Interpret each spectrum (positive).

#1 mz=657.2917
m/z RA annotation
67.055 7 C5H7+
391.192 6
406.220 5
409.200 7
421.197 9
423.217 23 C26H31O5+
435.218 12
451.211 7
463.214 8
464.220 6 C26H30N3O5+ loss of C10H11NO3
477.226 7
479.245 7
494.260 8 C35H32N3+ loss of CH9NO8
495.235 18
496.247 9
508.249 18 C33H34NO4+ loss of C3H7N3O4
509.255 20
510.260 13 C28H36N3O6+ loss of C8H5NO2
511.271 19
521.256 7
523.234 6
537.251 26
538.253 16
553.276 14
581.276 39 C34H37N4O5+ loss of C2H4O3
582.275 7
583.250 12
597.184 6
597.271 63 C34H37N4O6+ loss of C2H4O2
598.279 20 C34H38N4O6+•
613.301 76
614.311 9
625.173 7
625.266 100 C35H37N4O7+ loss of CH4O
626.266 18
657.297 7 C36H41N4O8+ precursor
C36H41N4O8+; most likely C36H40N4O8 as [M+H]+. No structure assigned. Class: Tetrapyrroles and derivatives. Estimated probability 0.90. Energy setting: 27.5.

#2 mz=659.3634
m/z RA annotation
69.034 17 C4H5O+
69.071 53 C5H9+
73.066 8 C4H9O+
81.034 9 C5H5O+
81.071 10 C6H9+
85.029 40 C4H5O2+
91.055 12 C7H7+
97.029 14 C5H5O2+
97.065 16 C6H9O+
105.070 20 C8H9+
109.065 25 C7H9O+
115.076 16 C6H11O2+
119.086 11 C9H11+
121.065 9 C8H9O+
131.086 13 C10H11+
133.101 9 C10H13+
143.086 10 C11H11+
145.101 38 C11H13+
147.117 46 C11H15+
159.117 9 C12H15+
167.107 13 C10H15O2+
175.112 12 C12H15O+
235.148 12 C18H19+
237.128 30 C17H17O+
253.159 10 C18H21O+
263.143 14 C19H19O+
281.154 28 C19H21O2+
299.164 31 C19H23O3+
317.175 32 C19H25O4+
335.185 21
425.269 20
443.279 33
461.290 18 C27H41O6+ loss of C6H14O7
479.300 9
497.311 100 C27H45O8+ loss of C6H10O5
498.315 10
Best ion formula, uncertain: C33H55O13+. Class: Steroids and steroid derivatives. Estimated probability 0.82. Energy setting: 27.5.

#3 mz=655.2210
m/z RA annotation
70.066 2
145.029 1
177.054 5 C10H9O3+
178.058 2
181.049 2 C9H9O4+
185.042 1
205.047 50 C9H10NaO4+
206.052 2
218.055 2
219.063 1
232.070 1
233.079 1
249.074 2
266.076 6 C11H15NaO6+•
279.083 2
381.116 6 C16H22NaO9+
395.131 8 C17H24NaO9+
493.168 14 C22H30NaO11+ loss of C6H10O5
655.221 100 C28H40NaO16+ precursor
C28H40NaO16+; most likely C28H40O16 as [M+Na]+. No structure assigned. Estimated probability 0.89. Energy setting: 27.5.

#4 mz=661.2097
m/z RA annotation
85.029 2 C4H5O2+
91.055 3 C7H7+
103.055 2 C8H7+
105.070 5 C8H9+
107.049 3 C7H7O+
117.070 2 C9H9+
118.042 3
121.065 2 C8H9O+
127.001 2 C3H4NaO4+
133.065 5 C9H9O+
137.060 5 C8H9O2+
149.059 3 C9H9O2+
150.068 2
161.059 2 C10H9O2+
165.091 2 C10H13O2+
167.071 5 C9H11O3+
179.071 2
181.050 6 C9H9O4+
193.086 9 C11H13O3+
201.053 3 C10H10NaO3+
203.053 2 C6H12NaO6+
209.082 4 C11H13O4+
216.076 19 C11H13NaO3+•
217.159 3 C15H21O+
233.081 4 C13H13O4+
243.113 6
244.116 2
245.063 3 C8H14NaO7+
260.087 2
289.052 21
353.102 2 C18H18NaO6+
385.128 5
575.210 7 C27H36NaO12+ loss of C3H2O3
617.220 47 C29H38NaO13+ loss of CO2
618.222 6
661.209 100 C30H38NaO15+ precursor
Best ion formula, uncertain: C30H38NaO15+. Estimated probability 0.59. Energy setting: 27.5.

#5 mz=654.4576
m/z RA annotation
53.039 13 C4H5+
55.055 18 C4H7+
57.071 100 C4H9+
67.055 43 C5H7+
69.034 78 C4H5O+
69.071 22 C5H9+
71.050 40 C4H7O+
71.086 77 C5H11+
79.055 12 C6H7+
81.034 85 C5H5O+
81.071 48 C6H9+
83.086 30 C6H11+
85.029 61 C4H5O2+
85.102 31 C6H13+
91.055 29 C7H7+
93.071 11 C7H9+
95.086 67 C7H11+
97.029 63 C5H5O2+
97.102 17 C7H13+
99.045 11 C5H7O2+
105.070 16 C8H9+
109.029 46 C6H5O2+
109.102 30 C8H13+
117.070 14 C9H9+
119.086 10 C9H11+
123.117 16 C9H15+
127.039 65 C6H7O3+
131.086 18 C10H11+
145.049 25 C6H9O4+
201.127 23 C14H17O+
219.138 11 C14H19O2+
239.237 62 C16H31O+
257.247 10 C16H33O2+
383.279 49 C22H39O5+
401.290 62 C22H41O6+
562.250 10
Best ion formula, uncertain: C36H64NO9+. Estimated probability 0.83. Energy setting: 27.5.

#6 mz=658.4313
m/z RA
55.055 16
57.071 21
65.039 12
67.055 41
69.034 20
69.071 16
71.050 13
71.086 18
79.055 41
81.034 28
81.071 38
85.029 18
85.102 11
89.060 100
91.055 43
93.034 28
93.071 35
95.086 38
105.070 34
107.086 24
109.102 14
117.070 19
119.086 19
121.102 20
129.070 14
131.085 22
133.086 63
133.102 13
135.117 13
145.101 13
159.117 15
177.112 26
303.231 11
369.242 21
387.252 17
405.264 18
Tentative formulas, best first: C38H60NO8+ (score 0.70, explains 78%). The first would be C38H59NO8 as [M+H]+. Assuming C38H60NO8+: fragment formulas: 405.264 C24H37O5+, 159.117 C12H15+, 145.101 C11H13+, 135.117 C10H15+, 133.102 C10H13+, 131.085 C10H11+, 129.070 C10H9+, 121.102 C9H13+, 119.086 C9H11+, 117.070 C9H9+, 109.102 C8H13+, 107.086 C8H11+, 105.070 C8H9+, 95.086 C7H11+, 93.071 C7H9+, 93.034 C6H5O+, 91.055 C7H7+, 85.102 C6H13+, 85.029 C4H5O2+, 81.071 C6H9+, 81.034 C5H5O+, 79.055 C6H7+, 71.086 C5H11+, 71.050 C4H7O+, 69.071 C5H9+, 69.034 C4H5O+, 67.055 C5H7+, 65.039 C5H5+, 57.071 C4H9+, 55.055 C4H7+. Energy setting: 27.5.

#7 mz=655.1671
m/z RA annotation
67.055 2
81.071 2
91.055 2
93.071 2
95.086 5 C7H11+
105.070 3
107.086 3
119.086 5 C9H11+
133.101 2
137.060 2
145.101 3
153.018 5 C7H5O4+
187.148 4
203.143 2
242.057 6
257.045 18 C14H9O5+
258.052 2
270.053 2
271.060 4 C15H11O5+
286.047 4
297.039 4
361.070 4
373.071 7 C22H13O6+
389.065 5 C22H13O7+
390.073 7
418.068 17 C23H14O8+•
419.075 7
433.092 6 C24H17O8+
446.063 9
456.319 6
461.087 27 C25H17O9+ loss of C7H14O6
462.091 2
486.330 6
493.113 100 C26H21O10+ loss of C6H10O5
494.116 10
504.339 3
Best ion formula, uncertain: C32H31O15+. Estimated probability 0.77. Energy setting: 27.5.

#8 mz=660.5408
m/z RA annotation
55.055 30 C4H7+
57.034 13 C3H5O+
57.071 43 C4H9+
67.055 100 C5H7+
69.071 23 C5H9+
71.086 41 C5H11+
79.055 25 C6H7+
81.071 57 C6H9+
83.086 29 C6H11+
85.102 18 C6H13+
91.055 23 C7H7+
93.071 36 C7H9+
95.086 51 C7H11+
97.102 19 C7H13+
105.070 12 C8H9+
107.086 23 C8H11+
109.102 65 C8H13+
111.081 9 C7H11O+
119.086 9 C9H11+
121.102 14 C9H13+
125.097 9 C8H13O+
149.132 10 C11H17+
173.117 12 C9H17O3+
227.128 14 C12H19O4+
229.144 67 C12H21O4+
269.174 26
277.216 14 C18H29O2+
291.196 10 C18H27O3+
313.274 100 C19H37O3+
314.277 13
351.253 15 C21H35O4+
467.371 49
468.377 10
507.401 33
589.483 13 C37H65O5+ loss of H9NO3
607.494 11 C37H67O6+ loss of 2 H2O + NH3
Best ion formula, uncertain: C37H74NO8+. Energy setting: 27.5.

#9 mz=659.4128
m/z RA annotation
67.055 1 C5H7+
69.034 1 C4H5O+
69.071 1 C5H9+
79.055 1 C6H7+
81.071 1 C6H9+
89.061 1
93.071 1 C7H9+
95.086 1 C7H11+
105.071 1 C8H9+
106.985 1
109.102 1 C8H13+
169.047 8 C6H10NaO4+
364.222 1
395.761 1
439.268 2 C22H40NaO7+
441.283 3 C22H42NaO7+
522.897 1
652.616 1
659.413 100 C36H60NaO9+ precursor
Best ion formula, uncertain: C36H60NaO9+. Estimated probability 0.79. Energy setting: 27.5.

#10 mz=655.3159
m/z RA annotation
53.039 5 C4H5+
55.055 19 C4H7+
57.071 23 C4H9+
71.050 5 C4H7O+
83.050 100 C5H7O+
91.055 4 C7H7+
95.050 3
98.985 8 H4O4P+
105.070 4
119.032 2
128.063 6
129.070 12 C10H9+
132.129 2
141.070 4
147.080 11 C10H11O+
147.117 13 C11H15+
151.016 3
157.076 4
159.081 3
175.016 48 C6H8O4P+
181.026 77 C5H10O5P+
182.030 2
227.047 30 C10H12O4P+
239.047 5 C11H12O4P+
257.058 8 C11H14O5P+
283.111 7 C14H20O4P+
313.120 43 C15H22O5P+
331.129 3
332.049 2
369.182 23 C19H30O5P+
487.127 6
543.191 54 C25H37O9P2+ loss of C8H16
544.192 7
599.253 83 C29H45O9P2+ loss of C4H8
600.260 10
655.314 35 C33H53O9P2+ precursor
Best ion formula, uncertain: C33H53O9P2+. Estimated probability 0.66. Energy setting: 27.5.
Candidates for C33H52O9P2 [M+H]+, with the chance of each: CC(C)(C)c1ccc(OP(=O)(O)OCC2(CO)COP(=O)(Oc3ccc(C(C)(C)C)cc3C(C)(C)C)OC2)c(C(C)(C)C)c1 (in silico) (0.13); other (0.87)

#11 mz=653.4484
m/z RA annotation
58.066 7 C3H8N+
72.081 2
86.097 28 C5H12N+
100.113 100 C6H14N+
101.060 2
101.116 2
146.118 2
154.159 3
228.159 5 C12H22NO3+
285.217 6
313.248 7
341.244 12 C18H33N2O4+
454.329 2
472.339 5 C24H46N3O6+ loss of C10H15NO2
621.270 3
625.454 27 C33H61N4O7+ loss of CO
626.458 4
653.439 7
Tentatively Sporidesmolide II, CCC(C)C1N=C(O)C(C(C)C)OC(=O)C(CC(C)C)N(C)C(=O)C(C(C)C)N=C(O)C(C(C)C)OC(=O)C(CC(C)C)N=C1O or a related isomer (C34H60N4O8, [M+H]+). Class: Peptidomimetics. Estimated probability 0.61. Energy setting: 27.5.
Candidates for C34H60N4O8 [M+H]+, with the chance of each: Sporidesmolide II, CCC(C)C1N=C(O)C(C(C)C)OC(=O)C(CC(C)C)N(C)C(=O)C(C(C)C)N=C(O)C(C(C)C)OC(=O)C(CC(C)C)N=C1O (0.61); CC(C)CC1NC(=O)C(C(C)C)NC(=O)C(C(C)C)OC(=O)C(CC(C)C)N(C)C(=O)C(C(C)C)NC(=O)C(CC(C)C)OC1=O (0.08); other (0.31)

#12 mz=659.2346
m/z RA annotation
399.146 5
400.153 8
414.169 5
422.138 7
423.144 6
436.153 9
437.163 13 C26H21N4O3+
438.170 5 C28H24NO4+
450.174 5
451.186 6 C25H27N2O6+
465.155 5
479.175 5 C33H23N2O2+ loss of CH12N2O8
480.181 6 C30H26NO5+ loss of C4H9N3O5
483.164 5
484.169 5
493.192 12
495.162 6
496.172 5 C25H26N3O8+ loss of C9H9NO2
508.175 8
509.184 7 C29H25N4O5+ loss of C5H10O5
512.165 13
521.183 13
522.185 6
540.196 9
553.209 21
571.222 5
572.223 8
581.203 56 C32H29N4O7+ loss of C2H6O3
582.206 11
599.212 31
600.215 12
613.230 24 C33H33N4O8+ loss of CH2O2
631.238 5
641.224 100 C34H33N4O9+ loss of H2O
642.227 20
659.235 33 C34H35N4O10+ precursor
[M+H]+ of C34H34N4O10, probably Cc1c(CCC(=O)O)c2cc3[nH]c(cc4nc(cc5nc(cc1[nH]2)C(=O)C5(C)CC(=O)O)C(=O)C4(C)CC(=O)O)c(C)c3CCC(=O)O. Class: Tetrapyrroles and derivatives. Estimated probability 0.72. Energy setting: 27.5.
Candidates for C34H34N4O10 [M+H]+, with the chance of each: Cc1c(CCC(=O)O)c2cc3[nH]c(cc4nc(cc5nc(cc1[nH]2)C(=O)C5(C)CC(=O)O)C(=O)C4(C)CC(=O)O)c(C)c3CCC(=O)O (0.72); other (0.28)

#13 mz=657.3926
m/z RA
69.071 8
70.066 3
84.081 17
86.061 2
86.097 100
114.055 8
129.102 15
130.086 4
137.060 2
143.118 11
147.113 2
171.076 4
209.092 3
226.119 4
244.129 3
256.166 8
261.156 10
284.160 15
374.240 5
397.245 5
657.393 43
Small ions: 143.118 C7H15N2O+, 129.102 C6H13N2O+, 114.055 C5H8NO2+, 86.097 C5H12N+, 84.081 C5H10N+. Commonly read as 86.097 (leucine or isoleucine immonium), 84.081 (lysine or pipecolate immonium), though other structures fit. Energy setting: 27.5.

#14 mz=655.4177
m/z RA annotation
55.055 3
57.071 4
83.050 13 C5H7O+
91.055 2
105.070 3
129.070 2
147.117 2
161.060 2
175.016 7
181.026 10 C10H6NaO2+
227.047 5
313.120 6
369.183 2
463.267 100 C24H40NaO7+ loss of C13H20O
464.271 11
543.190 6
565.282 7
594.248 2
599.253 13
609.270 4
613.265 2
655.418 41 C37H60NaO8+ precursor
Best ion formula, uncertain: C37H60NaO8+. Estimated probability 0.59. Energy setting: 27.5.

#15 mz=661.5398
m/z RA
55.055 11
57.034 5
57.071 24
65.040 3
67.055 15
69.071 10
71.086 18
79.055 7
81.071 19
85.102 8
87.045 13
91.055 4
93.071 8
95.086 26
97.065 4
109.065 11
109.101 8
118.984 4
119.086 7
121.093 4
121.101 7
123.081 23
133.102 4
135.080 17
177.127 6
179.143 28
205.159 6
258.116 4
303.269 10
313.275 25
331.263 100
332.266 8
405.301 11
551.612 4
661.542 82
Tentative formulas, best first: C41H73O6+ (score 0.46, explains 57%). Small ions: 135.080 C9H11O+, 123.081 C8H11O+, 121.101 C9H13+, 119.086 C9H11+, 109.101 C8H13+, 109.065 C7H9O+, 95.086 C7H11+. Energy setting: 27.5.

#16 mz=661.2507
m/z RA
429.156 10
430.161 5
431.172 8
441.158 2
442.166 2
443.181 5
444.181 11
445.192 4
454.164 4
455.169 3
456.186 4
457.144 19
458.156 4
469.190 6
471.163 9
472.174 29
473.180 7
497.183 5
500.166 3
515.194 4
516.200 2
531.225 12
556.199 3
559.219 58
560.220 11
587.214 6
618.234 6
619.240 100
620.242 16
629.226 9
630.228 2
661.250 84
Tentative formulas, best first: C34H37N4O10+ (score 0.08, explains 90%). Losses from the precursor: C2H2O to 619.240. Energy setting: 27.5.

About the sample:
Organism listed for the study: Platycodon grandiflorus
Mass spectrometer: Q Exactive
Study: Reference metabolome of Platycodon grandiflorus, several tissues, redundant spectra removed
